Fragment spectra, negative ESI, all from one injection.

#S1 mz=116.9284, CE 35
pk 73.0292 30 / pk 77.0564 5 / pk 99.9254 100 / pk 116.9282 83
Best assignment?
Reads as inorganic or metal-containing ion. A better scan would help confirm this. Retention 375 s.

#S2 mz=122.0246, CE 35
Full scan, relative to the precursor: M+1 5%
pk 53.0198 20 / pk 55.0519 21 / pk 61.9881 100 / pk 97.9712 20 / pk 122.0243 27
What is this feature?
Ion formula probably C6H4NO2-. A better scan would help confirm this. Some main peaks are unassigned, so the spectrum may be mixed. Retention 376 s.

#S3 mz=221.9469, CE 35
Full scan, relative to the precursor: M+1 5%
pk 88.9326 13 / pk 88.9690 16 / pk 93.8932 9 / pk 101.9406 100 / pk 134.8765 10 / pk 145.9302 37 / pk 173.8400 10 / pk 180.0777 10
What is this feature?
Reads as inorganic or metal-containing ion. Retention 376 s.

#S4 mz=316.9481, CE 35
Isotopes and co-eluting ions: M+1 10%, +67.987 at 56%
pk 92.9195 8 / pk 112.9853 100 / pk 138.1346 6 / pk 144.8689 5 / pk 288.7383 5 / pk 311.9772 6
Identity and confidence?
Reads as inorganic or metal-containing ion. Retention 376 s.

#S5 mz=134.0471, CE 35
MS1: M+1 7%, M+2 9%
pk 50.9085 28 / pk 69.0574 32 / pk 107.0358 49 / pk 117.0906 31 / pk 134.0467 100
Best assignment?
Ion formula probably C5H4N5-. Retention 376 s.

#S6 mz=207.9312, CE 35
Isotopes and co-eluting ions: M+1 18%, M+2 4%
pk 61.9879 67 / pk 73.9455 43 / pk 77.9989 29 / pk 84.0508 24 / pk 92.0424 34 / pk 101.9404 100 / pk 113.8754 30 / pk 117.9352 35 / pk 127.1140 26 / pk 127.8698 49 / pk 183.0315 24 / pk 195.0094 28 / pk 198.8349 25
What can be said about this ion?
Reads as inorganic or metal-containing ion. Retention 378 s.

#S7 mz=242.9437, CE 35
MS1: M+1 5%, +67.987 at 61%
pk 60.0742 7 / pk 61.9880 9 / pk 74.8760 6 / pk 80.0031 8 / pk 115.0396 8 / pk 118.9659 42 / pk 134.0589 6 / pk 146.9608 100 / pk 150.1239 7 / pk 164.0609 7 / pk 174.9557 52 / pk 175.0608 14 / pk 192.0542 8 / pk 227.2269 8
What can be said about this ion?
Reads as inorganic or metal-containing ion. A better scan would help confirm this. Retention 378 s.

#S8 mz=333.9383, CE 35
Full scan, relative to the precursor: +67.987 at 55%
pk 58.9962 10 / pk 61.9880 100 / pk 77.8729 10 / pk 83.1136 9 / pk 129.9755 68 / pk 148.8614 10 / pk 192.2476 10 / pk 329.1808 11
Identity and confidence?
Probably not a sample metabolite as such: salt cluster ion, C4NO7F6Na2-. A better scan would help confirm this. Retention 378 s.

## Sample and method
Organism: Vibrio cholerae
MS platform: Thermo Fusion Orbitrap
Method: rp neg
Material: bacterial cells
Strain: N16961 background
This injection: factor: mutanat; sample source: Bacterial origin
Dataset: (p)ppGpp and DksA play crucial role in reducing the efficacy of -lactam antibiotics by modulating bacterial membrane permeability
